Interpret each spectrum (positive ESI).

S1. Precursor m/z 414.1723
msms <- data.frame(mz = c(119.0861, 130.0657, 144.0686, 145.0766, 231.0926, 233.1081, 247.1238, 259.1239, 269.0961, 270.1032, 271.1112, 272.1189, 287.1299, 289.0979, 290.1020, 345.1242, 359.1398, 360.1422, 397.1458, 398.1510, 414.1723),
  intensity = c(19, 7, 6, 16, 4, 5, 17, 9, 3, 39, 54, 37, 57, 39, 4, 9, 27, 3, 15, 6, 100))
Precursor loses NH3 to 397.1458. Fragments with one fitting formula: 145.0766 C9H9N2+, 130.0657 C9H8N+, 119.0861 C9H11+. No formula scored well. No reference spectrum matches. Retention 10.4 min.

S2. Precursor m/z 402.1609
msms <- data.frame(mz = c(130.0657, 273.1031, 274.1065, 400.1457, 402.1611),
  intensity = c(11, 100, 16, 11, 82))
Fragments with one fitting formula: 130.0657 C9H8N+. No formula scored well. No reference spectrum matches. Retention 10.5 min.

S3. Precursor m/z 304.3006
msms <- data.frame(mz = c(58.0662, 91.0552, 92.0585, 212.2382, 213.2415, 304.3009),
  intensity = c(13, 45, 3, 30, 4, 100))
Tentative composition C21H38N+. This spectrum alone may not be enough to confirm it. (p = 0.65). Retention 10.7 min.
Annotated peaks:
  58.0662 C3H8N+
  91.0552 C7H7+
  212.2382 C14H30N+ (loss of C7H8)
  304.3009 precursor
Chance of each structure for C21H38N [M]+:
  Benzododecinium, CCCCCCCCCCCC[N+](C)(C)Cc1ccccc1, p=47%
  none of these, p=53%

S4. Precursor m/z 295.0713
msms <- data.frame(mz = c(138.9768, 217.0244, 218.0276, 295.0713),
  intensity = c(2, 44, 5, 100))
[M+H]+ of C18H15PS, probably Triphenylphosphine sulfide, S=P(c1ccccc1)(c1ccccc1)c1ccccc1. Likely class: Benzene and substituted derivatives. (p = 0.84). Retention 10.8 min.
Annotated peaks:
  138.9768 C6H4PS+
  217.0244 C12H10PS+ (loss of C6H6)
  295.0713 precursor
Chance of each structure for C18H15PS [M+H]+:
  Triphenylphosphine sulfide, S=P(c1ccccc1)(c1ccccc1)c1ccccc1, p=84%
  2-diphenylphosphanylbenzenethiol, Sc1ccccc1P(c1ccccc1)c1ccccc1, p=4%
  none of these, p=12%

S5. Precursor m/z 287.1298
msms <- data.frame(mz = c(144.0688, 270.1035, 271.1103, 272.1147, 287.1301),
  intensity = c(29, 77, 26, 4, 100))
Tentative composition C18H15N4+. (p = 0.67). Retention 10.7 min.
Annotated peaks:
  144.0688 C9H8N2+•
  270.1035 C18H12N3+ (loss of NH3)
  287.1301 precursor
Chance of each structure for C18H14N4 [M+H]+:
  Nc1ccc(-c2ccc(N)c3cccnc23)c2ncccc12 (in silico), p=11%
  none of these, p=89%

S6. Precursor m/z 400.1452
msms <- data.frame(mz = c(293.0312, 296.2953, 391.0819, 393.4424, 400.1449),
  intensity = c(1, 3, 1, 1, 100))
Tentative composition C19H22N5O3S+. Retention 10.8 min.

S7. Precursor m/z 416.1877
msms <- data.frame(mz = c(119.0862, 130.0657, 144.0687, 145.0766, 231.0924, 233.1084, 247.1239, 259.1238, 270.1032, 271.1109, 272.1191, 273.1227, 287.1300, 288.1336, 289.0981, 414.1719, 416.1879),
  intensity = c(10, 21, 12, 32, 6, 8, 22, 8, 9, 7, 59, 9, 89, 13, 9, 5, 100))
Fragments with one fitting formula: 145.0766 C9H9N2+, 130.0657 C9H8N+, 119.0862 C9H11+. No formula scored well. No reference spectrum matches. Retention 10.5 min.

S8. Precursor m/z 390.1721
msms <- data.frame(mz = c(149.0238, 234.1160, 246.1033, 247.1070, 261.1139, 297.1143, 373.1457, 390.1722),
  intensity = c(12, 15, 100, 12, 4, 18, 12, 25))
Tentative composition C25H20N5+. (p = 0.66). Retention 10.6 min.
Annotated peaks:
  234.1160 C16H14N2+•
  246.1033 C16H12N3+
  261.1139 C16H13N4+
  297.1143 C19H13N4+ (loss of C6H7N)
  373.1457 C25H17N4+ (loss of NH3)
  390.1722 precursor

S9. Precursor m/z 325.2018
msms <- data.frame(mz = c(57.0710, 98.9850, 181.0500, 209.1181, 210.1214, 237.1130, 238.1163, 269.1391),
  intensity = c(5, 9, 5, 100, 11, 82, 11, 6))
C18H29O5+; most likely C18H28O5 as [M+H]+. No structure assigned. (p = 0.82). Retention 10.5 min.
Annotated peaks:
  57.0710 C4H9+
  181.0500 C9H9O4+
  209.1181 C12H17O3+
  237.1130 C13H17O4+ (loss of C5H12O)
  269.1391 C14H21O5+ (loss of C4H8)

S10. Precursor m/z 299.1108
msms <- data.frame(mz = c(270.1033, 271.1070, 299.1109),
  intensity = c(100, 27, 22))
The ion is C12H20NaO7+. Some main peaks are unassigned, so the spectrum may be mixed. Retention 10.6 min.

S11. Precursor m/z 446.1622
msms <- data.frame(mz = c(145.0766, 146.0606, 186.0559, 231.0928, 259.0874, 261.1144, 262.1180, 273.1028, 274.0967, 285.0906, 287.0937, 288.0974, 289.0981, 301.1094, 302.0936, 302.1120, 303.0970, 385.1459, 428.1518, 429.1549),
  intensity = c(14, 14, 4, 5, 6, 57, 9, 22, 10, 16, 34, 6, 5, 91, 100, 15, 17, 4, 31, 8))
Precursor loses H2O to 428.1518. Fragments with one fitting formula: 145.0766 C9H9N2+. Tentative formulas, best first: C19H24N7O4S+ (score 0.37, explains 92%). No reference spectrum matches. Retention 10.3 min.

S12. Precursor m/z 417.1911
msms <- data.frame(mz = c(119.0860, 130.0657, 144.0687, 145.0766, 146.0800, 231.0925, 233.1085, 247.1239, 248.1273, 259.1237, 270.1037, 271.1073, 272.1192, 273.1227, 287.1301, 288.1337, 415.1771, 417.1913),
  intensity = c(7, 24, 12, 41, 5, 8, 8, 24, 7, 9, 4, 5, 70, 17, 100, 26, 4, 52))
Fragments with one fitting formula: 145.0766 C9H9N2+, 130.0657 C9H8N+, 119.0860 C9H11+. No formula scored well. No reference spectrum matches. Retention 10.3 min.

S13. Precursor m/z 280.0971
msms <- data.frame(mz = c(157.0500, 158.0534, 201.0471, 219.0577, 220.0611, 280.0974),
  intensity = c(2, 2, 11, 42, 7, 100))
Tentative composition C18H16OP+. The selected precursor is its M+1 isotope peak. Retention 10.6 min.

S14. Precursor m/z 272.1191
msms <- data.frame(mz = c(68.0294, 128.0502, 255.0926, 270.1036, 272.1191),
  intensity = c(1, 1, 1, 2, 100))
The ion is C18H14N3+. Retention 10.8 min.

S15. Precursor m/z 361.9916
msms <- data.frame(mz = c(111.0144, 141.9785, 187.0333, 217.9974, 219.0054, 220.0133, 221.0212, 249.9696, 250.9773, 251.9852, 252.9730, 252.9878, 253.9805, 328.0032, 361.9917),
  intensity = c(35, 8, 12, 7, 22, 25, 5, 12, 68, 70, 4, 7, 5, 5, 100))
Tentative formulas, best first: C14H8N3O5S2+ (score 0.60, explains 87%). If right, neutral C14H7N3O5S2, [M+H]+. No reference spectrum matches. Retention 10.5 min.

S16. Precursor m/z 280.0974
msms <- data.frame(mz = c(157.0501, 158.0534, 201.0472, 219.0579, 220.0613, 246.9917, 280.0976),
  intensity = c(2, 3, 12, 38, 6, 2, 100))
Tentative composition C18H16OP+. The selected precursor is its M+1 isotope peak. Retention 10.3 min.

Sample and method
Sample origin: Homo sapiens
MS platform: Q Exactive
Material: cultured cells
Dataset: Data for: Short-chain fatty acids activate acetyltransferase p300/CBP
